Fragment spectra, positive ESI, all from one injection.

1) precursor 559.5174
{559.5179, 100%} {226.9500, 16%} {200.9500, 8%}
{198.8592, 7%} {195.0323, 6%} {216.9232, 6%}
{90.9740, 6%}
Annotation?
Reads as inorganic or metal-containing ion. Retention time: 637 s.

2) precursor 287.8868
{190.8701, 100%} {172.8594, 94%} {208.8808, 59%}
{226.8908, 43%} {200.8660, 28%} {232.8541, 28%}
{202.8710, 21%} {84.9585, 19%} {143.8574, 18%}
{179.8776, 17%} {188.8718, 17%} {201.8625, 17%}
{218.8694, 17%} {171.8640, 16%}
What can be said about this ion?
Reads as inorganic or metal-containing ion. Retention time: 740 s.

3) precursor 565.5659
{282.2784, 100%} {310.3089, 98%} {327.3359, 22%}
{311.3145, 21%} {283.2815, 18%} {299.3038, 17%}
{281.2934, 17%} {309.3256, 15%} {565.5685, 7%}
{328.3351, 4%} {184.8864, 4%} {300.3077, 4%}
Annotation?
Likely N-[2-(hexadecanoylamino)ethyl]octadecanamide, CCCCCCCCCCCCCCCCCC(=O)NCCNC(=O)CCCCCCCCCCCCCCC or a close isomer (C36H72N2O2, [M+H]+). Retention time: 565 s.
Structure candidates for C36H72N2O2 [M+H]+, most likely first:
  73% N-[2-(hexadecanoylamino)ethyl]octadecanamide, CCCCCCCCCCCCCCCCCC(=O)NCCNC(=O)CCCCCCCCCCCCCCC
  27% not listed
Peak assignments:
  327.3359 C20H43N2O+
  310.3089 C20H40NO+
  309.3256 C20H41N2+
  299.3038 C18H39N2O+
  282.2784 C18H36NO+
  281.2934 C18H37N2+

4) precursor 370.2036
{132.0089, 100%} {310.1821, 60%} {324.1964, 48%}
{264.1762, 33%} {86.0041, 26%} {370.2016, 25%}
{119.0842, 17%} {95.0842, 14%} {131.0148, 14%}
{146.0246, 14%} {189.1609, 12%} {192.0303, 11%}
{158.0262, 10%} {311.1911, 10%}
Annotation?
Ion C19H32NO4S+, likely [M+H]+ of C19H31NO4S; structure open. Retention time: 305 s.
Peak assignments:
  370.2016 C19H32NO4S+ precursor
  324.1964 C18H30NO2S+ loss of CH2O2
  310.1821 C17H28NO2S+ loss of C2H4O2
  264.1762 C16H26NS+ loss of C3H6O4
  192.0303 C6H10NO4S+ loss of C13H22
  189.1609 C14H21+ loss of C5H11NO4S
  158.0262 C6H8NO2S+
  146.0246 C5H8NO2S+
  132.0089 C4H6NO2S+
  131.0148 C5H7O2S+
  119.0842 C9H11+
  95.0842 C7H11+
  86.0041 C3H4NS+

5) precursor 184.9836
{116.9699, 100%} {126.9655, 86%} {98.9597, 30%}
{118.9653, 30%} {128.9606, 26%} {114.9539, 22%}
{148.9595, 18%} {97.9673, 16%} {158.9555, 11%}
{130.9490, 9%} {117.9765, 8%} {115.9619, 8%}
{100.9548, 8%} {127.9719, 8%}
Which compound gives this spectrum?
Reads as inorganic or metal-containing ion. Retention time: 734 s.

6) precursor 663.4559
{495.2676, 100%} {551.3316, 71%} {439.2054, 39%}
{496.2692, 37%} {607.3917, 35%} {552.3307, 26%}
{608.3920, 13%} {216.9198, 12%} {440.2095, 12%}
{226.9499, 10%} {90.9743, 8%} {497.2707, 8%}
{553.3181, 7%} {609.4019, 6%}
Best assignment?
The ion is C42H64O4P+. A better scan would help confirm this. Retention time: 654 s.

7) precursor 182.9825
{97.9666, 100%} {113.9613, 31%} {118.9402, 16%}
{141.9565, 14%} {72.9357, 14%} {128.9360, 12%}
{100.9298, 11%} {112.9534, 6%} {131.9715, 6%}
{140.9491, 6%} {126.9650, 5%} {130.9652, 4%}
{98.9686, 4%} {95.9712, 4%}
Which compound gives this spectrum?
Reads as inorganic or metal-containing ion. Retention time: 741 s.

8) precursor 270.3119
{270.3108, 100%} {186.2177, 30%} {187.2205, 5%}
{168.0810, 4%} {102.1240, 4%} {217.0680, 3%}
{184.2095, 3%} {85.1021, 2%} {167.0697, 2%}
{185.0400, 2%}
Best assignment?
The ion is C18H40N+. A better scan would help confirm this. Retention time: 359 s.
Peak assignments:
  270.3108 C18H40N+ precursor
  186.2177 C12H28N+ loss of C6H12

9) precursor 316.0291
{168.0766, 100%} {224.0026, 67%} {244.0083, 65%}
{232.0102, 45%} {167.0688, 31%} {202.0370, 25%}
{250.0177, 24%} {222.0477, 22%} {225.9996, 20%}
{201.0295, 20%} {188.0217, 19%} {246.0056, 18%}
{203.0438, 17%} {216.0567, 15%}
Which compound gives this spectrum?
Tentatively Efavirenz, O=C1Nc2ccc(Cl)cc2C(C#CC2CC2)(C(F)(F)F)O1 (C14H9ClF3NO2, [M+H]+). Retention time: 357 s.
Structure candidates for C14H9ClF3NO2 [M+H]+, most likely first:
  65% Efavirenz, O=C1Nc2ccc(Cl)cc2C(C#CC2CC2)(C(F)(F)F)O1
  11% C#CC1(C2(C(F)(F)F)OC(=O)Nc3ccc(Cl)cc32)CC1
  4% CC=CC#CC1(C(F)(F)F)OC(=O)Nc2ccc(Cl)cc21
  3% C=C(C)C#CC1(C(F)(F)F)OC(=O)Nc2ccc(Cl)cc21
  3% O=C1OC(C#CC2CC2)(C(F)(F)F)c2ccccc2N1Cl
  14% not listed
Peak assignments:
  250.0177 C13H7ClF2N+ loss of CH3FO2
  244.0083 C11H6ClF3N+ loss of C3H4O2
  232.0102 C10H6ClF3N+ loss of C4H4O2
  224.0026 C11H5ClF2N+ loss of C3H5FO2

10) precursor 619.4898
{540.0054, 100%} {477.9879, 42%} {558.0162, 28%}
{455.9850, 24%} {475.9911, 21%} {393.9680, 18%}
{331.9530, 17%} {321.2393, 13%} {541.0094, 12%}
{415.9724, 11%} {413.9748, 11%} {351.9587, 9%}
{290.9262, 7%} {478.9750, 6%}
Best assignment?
Best ion formula, uncertain: C36H68NaO6+. A better scan would help confirm this. Much of the strong signal is not assigned to this ion. Retention time: 433 s.

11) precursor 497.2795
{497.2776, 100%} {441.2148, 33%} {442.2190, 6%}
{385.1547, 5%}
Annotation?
Tentatively bis(2,4-ditert-butylphenyl) hydrogen phosphate, CC(C)(C)c1ccc(OP(=O)(O)Oc2ccc(C(C)(C)C)cc2C(C)(C)C)c(C(C)(C)C)c1 (C28H43O4P, [M+Na]+). Likely class: Organic phosphoric acids and derivatives. This ion alone may not settle the call. Retention time: 468 s.
Peak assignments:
  497.2776 C28H43NaO4P+ precursor
  441.2148 C24H35NaO4P+ loss of C4H8

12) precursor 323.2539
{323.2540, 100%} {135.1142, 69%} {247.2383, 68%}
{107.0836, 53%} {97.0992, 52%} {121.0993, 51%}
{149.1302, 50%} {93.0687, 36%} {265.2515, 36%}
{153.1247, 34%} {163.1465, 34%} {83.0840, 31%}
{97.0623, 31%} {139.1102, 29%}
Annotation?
Best ion formula, uncertain: C18H36NaO3+. Retention time: 420 s.
Structure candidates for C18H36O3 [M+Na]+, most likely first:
  24% 18-hydroxyoctadecanoic acid, O=C(O)CCCCCCCCCCCCCCCCCO
  11% 10(S)-Hydroxyoctadecanoic acid, CCCCCCCCC(O)CCCCCCCCC(=O)O
  4% 9-hydroxy-octadecanoate, CCCCCCCCCC(O)CCCCCCCC(=O)O
  4% 11-Hydroxystearic acid, CCCCCCCC(O)CCCCCCCCCC(=O)O
  57% not listed
Peak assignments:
  323.2540 C18H36NaO3+ precursor
  265.2515 C18H33O+ loss of H3NaO2
  163.1465 C12H19+ loss of C6H17NaO3
  149.1302 C11H17+ loss of C7H19NaO3
  139.1102 C9H15O+ loss of C9H21NaO2
  121.0993 C9H13+
  97.0992 C7H13+
  93.0687 C7H9+
  83.0840 C6H11+

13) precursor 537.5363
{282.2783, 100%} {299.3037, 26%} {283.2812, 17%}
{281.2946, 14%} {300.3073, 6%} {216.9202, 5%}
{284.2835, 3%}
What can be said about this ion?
[M+H]+ of C34H68N2O2; a weak lead is N-[2-(hexadecanoylamino)ethyl]hexadecanamide, CCCCCCCCCCCCCCCC(=O)NCCNC(=O)CCCCCCCCCCCCCCC or something close to it. Likely class: Fatty Acyls. Retention time: 677 s.
Structure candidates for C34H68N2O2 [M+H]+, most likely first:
  67% N-[2-(hexadecanoylamino)ethyl]hexadecanamide, CCCCCCCCCCCCCCCC(=O)NCCNC(=O)CCCCCCCCCCCCCCC
  33% not listed
Peak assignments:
  299.3037 C18H39N2O+
  282.2783 C18H36NO+
  281.2946 C18H37N2+

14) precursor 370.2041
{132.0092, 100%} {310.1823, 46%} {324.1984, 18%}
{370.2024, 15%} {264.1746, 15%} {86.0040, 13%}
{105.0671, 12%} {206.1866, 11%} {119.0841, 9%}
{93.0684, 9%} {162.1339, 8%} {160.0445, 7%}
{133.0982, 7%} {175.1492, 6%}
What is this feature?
Best ion formula, uncertain: C19H32NO4S+. Retention time: 316 s.
Peak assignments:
  370.2024 C19H32NO4S+ precursor
  324.1984 C18H30NO2S+ loss of CH2O2
  310.1823 C17H28NO2S+ loss of C2H4O2
  206.1866 C14H24N+ loss of C5H8O4S
  175.1492 C10H23S+ loss of C9H9NO4
  133.0982 C10H13+
  132.0092 C4H6NO2S+
  119.0841 C9H11+
  105.0671 C8H9+
  93.0684 C7H9+
  86.0040 C3H4NS+

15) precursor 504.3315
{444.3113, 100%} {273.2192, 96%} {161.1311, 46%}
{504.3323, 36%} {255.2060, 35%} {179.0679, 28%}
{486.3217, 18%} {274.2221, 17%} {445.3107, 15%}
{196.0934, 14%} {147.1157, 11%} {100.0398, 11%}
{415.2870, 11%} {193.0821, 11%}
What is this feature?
Ion C29H46NO6+, likely [M+H]+ of C29H45NO6; structure open. Retention time: 289 s.
Structure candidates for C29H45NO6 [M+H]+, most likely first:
  11% CC(=O)OC1CC(C(=O)O)CNC12OC1CC3C4CCC5CC(O)CCC5(C)C4CCC3(C)C1C2C (in silico)
  89% not listed
Peak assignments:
  273.2192 C19H29O+
  255.2060 C19H27+
  196.0934 C10H14NO3+
  193.0821 C11H13O3+
  179.0679 C10H11O3+
  161.1311 C12H17+
  147.1157 C11H15+
  100.0398 C4H6NO2+

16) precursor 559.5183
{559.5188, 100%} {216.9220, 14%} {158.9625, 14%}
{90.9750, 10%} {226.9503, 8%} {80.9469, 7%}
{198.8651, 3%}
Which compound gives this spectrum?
Reads as inorganic or metal-containing ion. Retention time: 650 s.

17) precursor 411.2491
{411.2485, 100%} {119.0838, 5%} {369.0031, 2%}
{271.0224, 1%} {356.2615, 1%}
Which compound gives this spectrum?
Best ion formula, uncertain: C24H36NaO4+. A better scan would help confirm this. Retention time: 340 s.
Peak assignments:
  411.2485 C24H36NaO4+ precursor
  119.0838 C9H11+

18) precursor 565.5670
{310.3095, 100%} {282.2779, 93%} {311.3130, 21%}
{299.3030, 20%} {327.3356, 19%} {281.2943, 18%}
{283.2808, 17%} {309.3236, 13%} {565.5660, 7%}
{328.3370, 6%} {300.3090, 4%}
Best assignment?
Likely N-[2-(hexadecanoylamino)ethyl]octadecanamide, CCCCCCCCCCCCCCCCCC(=O)NCCNC(=O)CCCCCCCCCCCCCCC or a close isomer (C36H72N2O2, [M+H]+). Retention time: 570 s.
Structure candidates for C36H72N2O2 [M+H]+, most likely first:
  73% N-[2-(hexadecanoylamino)ethyl]octadecanamide, CCCCCCCCCCCCCCCCCC(=O)NCCNC(=O)CCCCCCCCCCCCCCC
  27% not listed
Peak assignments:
  565.5660 C36H73N2O2+ precursor
  327.3356 C20H43N2O+
  310.3095 C20H40NO+
  309.3236 C20H41N2+
  299.3030 C18H39N2O+
  282.2779 C18H36NO+
  281.2943 C18H37N2+

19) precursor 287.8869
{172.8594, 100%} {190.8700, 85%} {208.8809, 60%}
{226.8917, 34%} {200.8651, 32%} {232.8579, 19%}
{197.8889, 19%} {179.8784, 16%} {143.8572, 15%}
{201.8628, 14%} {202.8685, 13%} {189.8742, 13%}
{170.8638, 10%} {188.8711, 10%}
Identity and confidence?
Reads as inorganic or metal-containing ion. Retention time: 742 s.

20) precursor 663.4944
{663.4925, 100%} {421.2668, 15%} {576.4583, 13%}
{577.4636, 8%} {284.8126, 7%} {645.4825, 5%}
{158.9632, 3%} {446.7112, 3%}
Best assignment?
Ion C36H68N2NaO7+, likely [M+Na]+ of C36H68N2O7; structure open. Likely class: Carboxylic acids and derivatives. A better scan would help confirm this. Retention time: 590 s.
Structure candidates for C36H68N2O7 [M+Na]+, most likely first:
  25% CC(C)CCCCCCCCCCCC(=O)OC(CCCCCCCCCCC(C)C)CC(=O)NCC(=O)NC(CO)C(=O)O
  12% NAGlySer 15:0/16:0, CCCCCCCCCCCCCCC(=O)OC(CCCCCCCC)CCCCCCC(=O)NCC(=O)NC(CO)C(=O)O
  9% Topostin D (D640), CCCCCCCCCCCCCC(CC(=O)NCC(=O)NC(CO)C(=O)O)OC(=O)CCCCCCCCCCCC(C)C
  54% not listed
Peak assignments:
  421.2668 C21H38N2NaO5+

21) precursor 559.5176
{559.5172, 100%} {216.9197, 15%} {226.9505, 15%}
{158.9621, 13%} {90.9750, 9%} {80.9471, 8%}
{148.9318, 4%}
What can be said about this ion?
Reads as inorganic or metal-containing ion. Retention time: 651 s.

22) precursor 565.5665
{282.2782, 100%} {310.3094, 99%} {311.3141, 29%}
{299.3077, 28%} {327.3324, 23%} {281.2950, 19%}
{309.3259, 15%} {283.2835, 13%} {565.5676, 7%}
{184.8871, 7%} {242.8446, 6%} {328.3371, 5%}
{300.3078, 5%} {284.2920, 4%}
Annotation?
Likely N-[2-(hexadecanoylamino)ethyl]octadecanamide, CCCCCCCCCCCCCCCCCC(=O)NCCNC(=O)CCCCCCCCCCCCCCC or a close isomer (C36H72N2O2, [M+H]+). Retention time: 564 s.
Structure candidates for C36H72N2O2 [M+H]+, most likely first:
  73% N-[2-(hexadecanoylamino)ethyl]octadecanamide, CCCCCCCCCCCCCCCCCC(=O)NCCNC(=O)CCCCCCCCCCCCCCC
  27% not listed
Peak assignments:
  327.3324 C20H43N2O+
  310.3094 C20H40NO+
  309.3259 C20H41N2+
  284.2920 C18H38NO+
  282.2782 C18H36NO+
  281.2950 C18H37N2+

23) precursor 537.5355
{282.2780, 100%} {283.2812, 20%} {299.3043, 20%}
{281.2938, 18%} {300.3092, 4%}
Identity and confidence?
[M+H]+ of C34H68N2O2; a weak lead is N-[2-(hexadecanoylamino)ethyl]hexadecanamide, CCCCCCCCCCCCCCCC(=O)NCCNC(=O)CCCCCCCCCCCCCCC or something close to it. Retention time: 680 s.
Structure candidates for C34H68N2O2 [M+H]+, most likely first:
  68% N-[2-(hexadecanoylamino)ethyl]hexadecanamide, CCCCCCCCCCCCCCCC(=O)NCCNC(=O)CCCCCCCCCCCCCCC
  32% not listed
Peak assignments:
  299.3043 C18H39N2O+
  282.2780 C18H36NO+
  281.2938 C18H37N2+

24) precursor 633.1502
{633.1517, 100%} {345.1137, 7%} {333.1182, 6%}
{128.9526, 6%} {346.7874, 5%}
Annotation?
Reads as siloxane background ion. A better scan would help confirm this. Retention time: 529 s.

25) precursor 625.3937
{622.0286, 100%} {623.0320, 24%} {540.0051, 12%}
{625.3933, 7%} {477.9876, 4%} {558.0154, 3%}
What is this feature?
Best ion formula, uncertain: C34H57O10+. The call may need more than this one scan. Much of the strong signal is not assigned to this ion. Retention time: 397 s.

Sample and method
Organism: Homo sapiens
Instrument: maXis
Preparation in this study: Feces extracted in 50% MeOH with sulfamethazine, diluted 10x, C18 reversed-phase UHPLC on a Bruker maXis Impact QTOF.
Sample: method: C18 RP-UHPLC, Bruker maXis Impact; clinical group: HIV infection with opioid and methamphetamine addiction; treatment: no buffer; material: feces; extract: 50% methanol
Study: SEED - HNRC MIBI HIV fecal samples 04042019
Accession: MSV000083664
